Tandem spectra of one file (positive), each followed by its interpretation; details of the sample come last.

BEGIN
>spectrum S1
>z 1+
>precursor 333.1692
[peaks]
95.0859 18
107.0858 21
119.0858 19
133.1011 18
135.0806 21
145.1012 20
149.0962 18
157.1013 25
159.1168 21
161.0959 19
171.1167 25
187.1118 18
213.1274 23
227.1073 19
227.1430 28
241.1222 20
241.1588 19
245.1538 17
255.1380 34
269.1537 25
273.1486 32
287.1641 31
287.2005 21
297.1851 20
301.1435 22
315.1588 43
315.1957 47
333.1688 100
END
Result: Composition C19H25O5+; not identified further. Eluted at 8.1 min.
Assigned peaks: 95.0859 = C7H11+; 107.0858 = C8H11+; 119.0858 = C9H11+; 171.1167 = C13H15+; 213.1274 = C15H17O+; 227.1073 = C15H15O2+; 227.1430 = C16H19O+; 241.1222 = C16H17O2+ loss of C3H8O3; 241.1588 = C17H21O+ loss of C2H4O4; 245.1538 = C16H21O2+ loss of C3H4O3; 255.1380 = C17H19O2+ loss of C2H6O3; 269.1537 = C18H21O2+ loss of CH2O2 + H2O; 273.1486 = C17H21O3+ loss of C2H4O2; 287.1641 = C18H23O3+ loss of CH2O2; 301.1435 = C18H21O4+ loss of CH4O; 315.1588 = C19H23O4+ loss of H2O; 333.1688 = precursor

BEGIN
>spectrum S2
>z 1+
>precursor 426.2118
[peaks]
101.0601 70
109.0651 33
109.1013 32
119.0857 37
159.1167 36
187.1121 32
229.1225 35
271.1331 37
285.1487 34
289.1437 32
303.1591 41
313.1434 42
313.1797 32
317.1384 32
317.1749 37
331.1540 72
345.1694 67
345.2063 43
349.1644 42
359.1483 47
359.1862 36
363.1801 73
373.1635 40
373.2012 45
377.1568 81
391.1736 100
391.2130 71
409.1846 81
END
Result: Likely formula C21H28O8 ([M+NH4]+, ion C21H32NO8+). Eluted at 8.1 min.
Assigned peaks: 101.0601 = C5H9O2+; 109.0651 = C7H9O+; 109.1013 = C8H13+; 119.0857 = C9H11+; 229.1225 = C15H17O2+; 285.1487 = C18H21O3+; 289.1437 = C17H21O4+; 303.1591 = C18H23O4+; 313.1434 = C19H21O4+; 313.1797 = C20H25O3+; 317.1384 = C18H21O5+; 317.1749 = C19H25O4+; 331.1540 = C19H23O5+ loss of C2H9NO3; 345.1694 = C20H25O5+ loss of CH7NO3; 349.1644 = C19H25O6+ loss of C2H7NO2; 363.1801 = C20H27O6+ loss of CH5NO2

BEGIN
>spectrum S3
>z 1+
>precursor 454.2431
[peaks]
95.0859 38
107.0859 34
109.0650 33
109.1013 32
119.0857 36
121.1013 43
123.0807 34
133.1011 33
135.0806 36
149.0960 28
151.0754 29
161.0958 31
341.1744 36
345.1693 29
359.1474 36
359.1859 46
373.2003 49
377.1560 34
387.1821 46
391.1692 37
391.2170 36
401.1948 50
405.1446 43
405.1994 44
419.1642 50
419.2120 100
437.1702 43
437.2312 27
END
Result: Likely formula C23H32O8 ([M+NH4]+, ion C23H36NO8+). Eluted at 8.1 min.
Assigned peaks: 95.0859 = C7H11+; 107.0859 = C8H11+; 109.0650 = C7H9O+; 109.1013 = C8H13+; 119.0857 = C9H11+; 151.0754 = C9H11O2+; 341.1744 = C21H25O4+; 345.1693 = C20H25O5+; 359.1859 = C21H27O5+ loss of C2H9NO3; 373.2003 = C22H29O5+ loss of CH7NO3; 387.1821 = C22H27O6+ loss of CH9NO2

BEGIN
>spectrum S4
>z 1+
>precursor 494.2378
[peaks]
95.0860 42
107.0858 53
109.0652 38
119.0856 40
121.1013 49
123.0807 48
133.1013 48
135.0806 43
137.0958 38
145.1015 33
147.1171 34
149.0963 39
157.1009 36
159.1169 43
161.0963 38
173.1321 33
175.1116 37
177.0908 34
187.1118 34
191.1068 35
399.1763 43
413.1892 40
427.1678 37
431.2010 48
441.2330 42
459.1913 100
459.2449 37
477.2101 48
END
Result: Likely formula C25H32O9 ([M+NH4]+, ion C25H36NO9+). Eluted at 8.1 min.
Assigned peaks: 95.0860 = C7H11+; 107.0858 = C8H11+; 109.0652 = C7H9O+; 119.0856 = C9H11+; 137.0958 = C9H13O+; 147.1171 = C11H15+; 173.1321 = C13H17+; 175.1116 = C12H15O+; 177.0908 = C11H13O2+; 191.1068 = C12H15O2+

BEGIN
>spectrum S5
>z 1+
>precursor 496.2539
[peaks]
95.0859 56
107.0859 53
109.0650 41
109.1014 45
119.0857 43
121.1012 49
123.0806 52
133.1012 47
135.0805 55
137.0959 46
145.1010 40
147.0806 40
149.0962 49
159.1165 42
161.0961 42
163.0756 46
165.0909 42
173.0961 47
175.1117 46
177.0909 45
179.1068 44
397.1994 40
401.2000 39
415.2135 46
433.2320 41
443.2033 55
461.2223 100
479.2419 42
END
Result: Composition C25H38NO9+; not identified further. Eluted at 7.9 min.
Assigned peaks: 95.0859 = C7H11+; 107.0859 = C8H11+; 109.0650 = C7H9O+; 109.1014 = C8H13+; 119.0857 = C9H11+; 137.0959 = C9H13O+; 147.0806 = C10H11O+; 163.0756 = C10H11O2+; 165.0909 = C10H13O2+; 175.1117 = C12H15O+; 177.0909 = C11H13O2+; 179.1068 = C11H15O2+; 415.2135 = C24H31O6+ loss of CH7NO3; 433.2320 = C20H35NO9+•

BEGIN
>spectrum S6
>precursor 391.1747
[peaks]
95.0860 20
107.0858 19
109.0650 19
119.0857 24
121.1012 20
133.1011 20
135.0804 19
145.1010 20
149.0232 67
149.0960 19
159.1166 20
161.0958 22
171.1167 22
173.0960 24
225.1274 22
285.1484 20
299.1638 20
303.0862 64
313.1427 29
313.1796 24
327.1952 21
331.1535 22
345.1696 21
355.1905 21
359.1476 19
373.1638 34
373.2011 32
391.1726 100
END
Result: Neutral losses: CH2O2 to 345.1696. Fragments with one fitting formula: 171.1167 C13H15+, 119.0857 C9H11+, 109.0650 C7H9O+, 107.0858 C8H11+, 95.0860 C7H11+. Eluted at 7.8 min.

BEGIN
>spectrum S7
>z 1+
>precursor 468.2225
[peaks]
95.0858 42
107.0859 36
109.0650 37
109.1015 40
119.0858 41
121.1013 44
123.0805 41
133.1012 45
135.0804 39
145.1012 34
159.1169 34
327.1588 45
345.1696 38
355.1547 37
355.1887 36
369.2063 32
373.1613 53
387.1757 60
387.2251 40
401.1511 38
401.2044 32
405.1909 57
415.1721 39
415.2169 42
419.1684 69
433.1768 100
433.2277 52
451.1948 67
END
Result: Composition C23H34NO9+; not identified further. Eluted at 7.9 min.
Assigned peaks: 95.0858 = C7H11+; 107.0859 = C8H11+; 109.0650 = C7H9O+; 109.1015 = C8H13+; 119.0858 = C9H11+; 327.1588 = C20H23O4+; 345.1696 = C20H25O5+; 355.1547 = C21H23O5+; 401.2044 = C19H31NO8+•; 405.1909 = C22H29O7+ loss of CH5NO2

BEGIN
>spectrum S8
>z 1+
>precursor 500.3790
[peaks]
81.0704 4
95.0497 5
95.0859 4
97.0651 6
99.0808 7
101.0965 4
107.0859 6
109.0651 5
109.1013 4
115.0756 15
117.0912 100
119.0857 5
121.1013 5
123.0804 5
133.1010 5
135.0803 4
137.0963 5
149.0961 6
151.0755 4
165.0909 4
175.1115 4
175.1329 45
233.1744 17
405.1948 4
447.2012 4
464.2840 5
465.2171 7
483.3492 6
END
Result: [M+NH4]+ of C24H50O9, probably PPG (8), CC(O)COC(C)COC(C)COC(C)COC(C)COC(C)COC(C)COC(C)CO. Eluted at 7.8 min.
Chance of each structure for C24H50O9 [M+NH4]+: PPG (8), CC(O)COC(C)COC(C)COC(C)COC(C)COC(C)COC(C)COC(C)CO (0.72); OCCCOCCCOCCCOCCCOCCCOCCCOCCCOCCCO (0.05); CC(O)COC(C)COC(C)COC(C)COCC(C)OCC(C)OCC(C)OCC(C)O (0.04); none of these (0.19)
Assigned peaks: 81.0704 = C6H9+; 95.0497 = C6H7O+; 95.0859 = C7H11+; 97.0651 = C6H9O+; 99.0808 = C6H11O+; 101.0965 = C6H13O+; 107.0859 = C8H11+; 109.0651 = C7H9O+; 109.1013 = C8H13+; 115.0756 = C6H11O2+; 117.0912 = C6H13O2+; 119.0857 = C9H11+; 137.0963 = C9H13O+; 175.1115 = C12H15O+; 175.1329 = C9H19O3+; 233.1744 = C12H25O4+

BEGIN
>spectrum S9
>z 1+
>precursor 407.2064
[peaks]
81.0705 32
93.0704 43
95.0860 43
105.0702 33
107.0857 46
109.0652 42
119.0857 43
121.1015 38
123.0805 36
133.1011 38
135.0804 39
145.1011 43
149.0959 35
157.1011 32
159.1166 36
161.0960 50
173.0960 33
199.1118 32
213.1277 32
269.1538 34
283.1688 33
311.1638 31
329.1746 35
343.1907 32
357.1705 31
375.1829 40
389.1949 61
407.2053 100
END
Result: Likely formula C22H30O7 ([M+H]+, ion C22H31O7+). Eluted at 8.1 min.
Assigned peaks: 81.0705 = C6H9+; 93.0704 = C7H9+; 95.0860 = C7H11+; 105.0702 = C8H9+; 107.0857 = C8H11+; 109.0652 = C7H9O+; 119.0857 = C9H11+; 199.1118 = C14H15O+; 213.1277 = C15H17O+; 269.1538 = C18H21O2+; 283.1688 = C19H23O2+; 311.1638 = C20H23O3+ loss of C2H8O4; 329.1746 = C20H25O4+ loss of C2H6O3; 343.1907 = C21H27O4+ loss of CH2O2 + H2O; 357.1705 = C21H25O5+ loss of CH6O2; 407.2053 = precursor

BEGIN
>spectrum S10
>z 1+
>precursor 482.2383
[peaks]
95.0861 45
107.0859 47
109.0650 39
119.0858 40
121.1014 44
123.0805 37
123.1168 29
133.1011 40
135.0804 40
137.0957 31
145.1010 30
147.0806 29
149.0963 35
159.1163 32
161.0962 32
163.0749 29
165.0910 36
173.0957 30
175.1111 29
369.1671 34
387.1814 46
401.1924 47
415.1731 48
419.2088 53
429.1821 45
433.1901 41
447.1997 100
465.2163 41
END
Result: Likely formula C24H32O9 ([M+NH4]+, ion C24H36NO9+). Eluted at 7.9 min.
Assigned peaks: 95.0861 = C7H11+; 107.0859 = C8H11+; 109.0650 = C7H9O+; 119.0858 = C9H11+; 123.1168 = C9H15+; 137.0957 = C9H13O+; 147.0806 = C10H11O+; 163.0749 = C10H11O2+; 165.0910 = C10H13O2+; 387.1814 = C22H27O6+ loss of C2H9NO3; 419.2088 = C23H31O7+ loss of CH5NO2

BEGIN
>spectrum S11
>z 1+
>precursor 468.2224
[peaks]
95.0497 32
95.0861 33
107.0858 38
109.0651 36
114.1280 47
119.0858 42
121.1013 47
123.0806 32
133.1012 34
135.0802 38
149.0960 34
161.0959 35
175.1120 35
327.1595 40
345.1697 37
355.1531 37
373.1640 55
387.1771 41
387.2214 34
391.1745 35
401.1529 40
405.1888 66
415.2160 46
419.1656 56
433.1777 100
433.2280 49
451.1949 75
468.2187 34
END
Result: Composition C23H34NO9+; not identified further. Eluted at 7.8 min.
Assigned peaks: 95.0497 = C6H7O+; 95.0861 = C7H11+; 107.0858 = C8H11+; 109.0651 = C7H9O+; 119.0858 = C9H11+; 175.1120 = C12H15O+; 327.1595 = C20H23O4+; 345.1697 = C20H25O5+; 373.1640 = C21H25O6+ loss of C2H9NO3; 391.1745 = C21H27O7+ loss of C2H7NO2; 468.2187 = precursor

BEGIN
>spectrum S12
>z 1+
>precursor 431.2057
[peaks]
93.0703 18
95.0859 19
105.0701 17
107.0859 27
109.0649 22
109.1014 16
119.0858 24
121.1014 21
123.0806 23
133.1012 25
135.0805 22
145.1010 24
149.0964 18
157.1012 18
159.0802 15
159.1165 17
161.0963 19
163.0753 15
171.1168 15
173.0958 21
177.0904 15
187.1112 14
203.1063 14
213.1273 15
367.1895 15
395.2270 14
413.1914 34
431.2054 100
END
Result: Likely formula C24H30O7 ([M+H]+, ion C24H31O7+). Eluted at 8.0 min.
Assigned peaks: 93.0703 = C7H9+; 95.0859 = C7H11+; 105.0701 = C8H9+; 107.0859 = C8H11+; 109.0649 = C7H9O+; 109.1014 = C8H13+; 119.0858 = C9H11+; 159.0802 = C11H11O+; 163.0753 = C10H11O2+; 171.1168 = C13H15+; 177.0904 = C11H13O2+; 203.1063 = C13H15O2+; 213.1273 = C15H17O+; 431.2054 = precursor

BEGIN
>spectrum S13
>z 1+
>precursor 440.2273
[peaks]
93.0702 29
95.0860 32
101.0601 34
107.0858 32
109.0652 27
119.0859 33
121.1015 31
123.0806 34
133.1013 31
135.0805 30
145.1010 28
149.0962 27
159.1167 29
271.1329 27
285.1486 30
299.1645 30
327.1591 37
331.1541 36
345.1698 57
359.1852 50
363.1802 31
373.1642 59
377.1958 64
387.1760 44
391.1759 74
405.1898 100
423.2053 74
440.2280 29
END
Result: Likely formula C22H30O8 ([M+NH4]+, ion C22H34NO8+). Eluted at 8.1 min.
Assigned peaks: 93.0702 = C7H9+; 95.0860 = C7H11+; 101.0601 = C5H9O2+; 107.0858 = C8H11+; 109.0652 = C7H9O+; 119.0859 = C9H11+; 299.1645 = C19H23O3+; 327.1591 = C20H23O4+; 331.1541 = C19H23O5+; 345.1698 = C20H25O5+ loss of C2H9NO3; 359.1852 = C21H27O5+ loss of CH7NO3; 363.1802 = C20H27O6+ loss of C2H7NO2; 373.1642 = C21H25O6+ loss of CH9NO2; 377.1958 = C21H29O6+ loss of CH5NO2; 391.1759 = C21H27O7+ loss of CH7NO; 440.2280 = precursor

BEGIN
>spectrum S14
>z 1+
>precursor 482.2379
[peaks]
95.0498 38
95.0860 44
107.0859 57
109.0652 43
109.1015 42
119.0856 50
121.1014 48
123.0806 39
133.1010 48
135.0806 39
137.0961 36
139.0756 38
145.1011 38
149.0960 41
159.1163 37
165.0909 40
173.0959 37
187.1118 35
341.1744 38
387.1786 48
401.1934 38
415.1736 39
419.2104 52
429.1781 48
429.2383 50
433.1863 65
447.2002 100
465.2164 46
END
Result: Composition C24H36NO9+; not identified further. Eluted at 8.0 min.
Assigned peaks: 95.0498 = C6H7O+; 95.0860 = C7H11+; 107.0859 = C8H11+; 109.0652 = C7H9O+; 109.1015 = C8H13+; 119.0856 = C9H11+; 137.0961 = C9H13O+; 139.0756 = C8H11O2+; 165.0909 = C10H13O2+; 341.1744 = C21H25O4+; 429.2383 = C21H35NO8+•; 433.1863 = C23H29O8+ loss of CH7NO

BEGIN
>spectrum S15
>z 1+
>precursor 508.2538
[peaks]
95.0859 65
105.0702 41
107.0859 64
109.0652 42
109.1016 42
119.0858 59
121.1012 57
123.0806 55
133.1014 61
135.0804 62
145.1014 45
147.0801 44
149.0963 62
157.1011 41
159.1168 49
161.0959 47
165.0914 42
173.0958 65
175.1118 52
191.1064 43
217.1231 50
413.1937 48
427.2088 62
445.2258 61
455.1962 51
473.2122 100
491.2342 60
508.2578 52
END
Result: Likely formula C26H34O9 ([M+NH4]+, ion C26H38NO9+). Eluted at 8.1 min.
Assigned peaks: 95.0859 = C7H11+; 105.0702 = C8H9+; 107.0859 = C8H11+; 109.0652 = C7H9O+; 109.1016 = C8H13+; 119.0858 = C9H11+; 147.0801 = C10H11O+; 165.0914 = C10H13O2+; 175.1118 = C12H15O+; 191.1064 = C12H15O2+; 217.1231 = C14H17O2+; 508.2578 = precursor

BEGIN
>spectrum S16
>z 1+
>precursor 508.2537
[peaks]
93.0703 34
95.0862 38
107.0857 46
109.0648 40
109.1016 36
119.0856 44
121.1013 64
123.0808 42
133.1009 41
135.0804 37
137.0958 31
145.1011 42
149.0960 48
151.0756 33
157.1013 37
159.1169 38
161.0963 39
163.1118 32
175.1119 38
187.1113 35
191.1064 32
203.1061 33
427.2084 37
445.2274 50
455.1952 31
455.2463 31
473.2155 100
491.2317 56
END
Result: Likely formula C26H34O9 ([M+NH4]+, ion C26H38NO9+). Eluted at 7.9 min.
Assigned peaks: 93.0703 = C7H9+; 95.0862 = C7H11+; 107.0857 = C8H11+; 109.0648 = C7H9O+; 109.1016 = C8H13+; 119.0856 = C9H11+; 137.0958 = C9H13O+; 151.0756 = C9H11O2+; 163.1118 = C11H15O+; 175.1119 = C12H15O+; 191.1064 = C12H15O2+

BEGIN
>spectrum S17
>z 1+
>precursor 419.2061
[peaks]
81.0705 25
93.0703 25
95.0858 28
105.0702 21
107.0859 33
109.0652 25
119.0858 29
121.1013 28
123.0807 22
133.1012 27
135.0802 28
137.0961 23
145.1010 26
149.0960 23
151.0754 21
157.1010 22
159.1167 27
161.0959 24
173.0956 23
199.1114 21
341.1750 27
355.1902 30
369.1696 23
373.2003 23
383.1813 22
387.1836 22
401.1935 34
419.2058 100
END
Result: Composition C23H31O7+; not identified further. Eluted at 7.9 min.
Assigned peaks: 81.0705 = C6H9+; 93.0703 = C7H9+; 95.0858 = C7H11+; 105.0702 = C8H9+; 107.0859 = C8H11+; 109.0652 = C7H9O+; 119.0858 = C9H11+; 137.0961 = C9H13O+; 151.0754 = C9H11O2+; 199.1114 = C14H15O+; 341.1750 = C21H25O4+ loss of C2H6O3; 355.1902 = C22H27O4+ loss of CH2O2 + H2O; 369.1696 = C22H25O5+ loss of CH6O2; 373.2003 = C22H29O5+ loss of CH2O2; 419.2058 = precursor

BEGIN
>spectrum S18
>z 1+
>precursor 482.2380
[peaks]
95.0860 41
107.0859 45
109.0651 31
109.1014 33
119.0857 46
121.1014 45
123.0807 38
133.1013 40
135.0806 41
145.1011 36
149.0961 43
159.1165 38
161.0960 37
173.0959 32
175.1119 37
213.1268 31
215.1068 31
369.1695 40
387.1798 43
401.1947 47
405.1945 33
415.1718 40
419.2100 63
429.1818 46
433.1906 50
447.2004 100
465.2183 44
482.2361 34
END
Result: Likely formula C24H32O9 ([M+NH4]+, ion C24H36NO9+). Eluted at 7.8 min.
Assigned peaks: 95.0860 = C7H11+; 107.0859 = C8H11+; 109.0651 = C7H9O+; 109.1014 = C8H13+; 119.0857 = C9H11+; 175.1119 = C12H15O+; 215.1068 = C14H15O2+; 369.1695 = C22H25O5+; 387.1798 = C22H27O6+ loss of C2H9NO3; 482.2361 = precursor

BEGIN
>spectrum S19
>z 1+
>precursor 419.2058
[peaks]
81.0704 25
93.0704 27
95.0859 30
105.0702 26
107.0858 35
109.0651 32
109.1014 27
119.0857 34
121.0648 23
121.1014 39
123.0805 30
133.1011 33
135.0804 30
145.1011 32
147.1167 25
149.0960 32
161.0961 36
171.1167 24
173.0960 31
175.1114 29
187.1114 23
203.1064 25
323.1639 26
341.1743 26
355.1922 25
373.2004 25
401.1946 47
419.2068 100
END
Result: Composition C23H31O7+; not identified further. Eluted at 8.1 min.
Assigned peaks: 81.0704 = C6H9+; 93.0704 = C7H9+; 95.0859 = C7H11+; 105.0702 = C8H9+; 107.0858 = C8H11+; 109.0651 = C7H9O+; 109.1014 = C8H13+; 119.0857 = C9H11+; 121.0648 = C8H9O+; 147.1167 = C11H15+; 171.1167 = C13H15+; 175.1114 = C12H15O+; 203.1064 = C13H15O2+; 323.1639 = C21H23O3+ loss of C2H8O4; 341.1743 = C21H25O4+ loss of C2H6O3; 355.1922 = C22H27O4+ loss of CH2O2 + H2O; 373.2004 = C22H29O5+ loss of CH2O2; 419.2068 = precursor

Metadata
Source given for the study: environmental samples
Mass spectrometer: Q Exactive
Preparation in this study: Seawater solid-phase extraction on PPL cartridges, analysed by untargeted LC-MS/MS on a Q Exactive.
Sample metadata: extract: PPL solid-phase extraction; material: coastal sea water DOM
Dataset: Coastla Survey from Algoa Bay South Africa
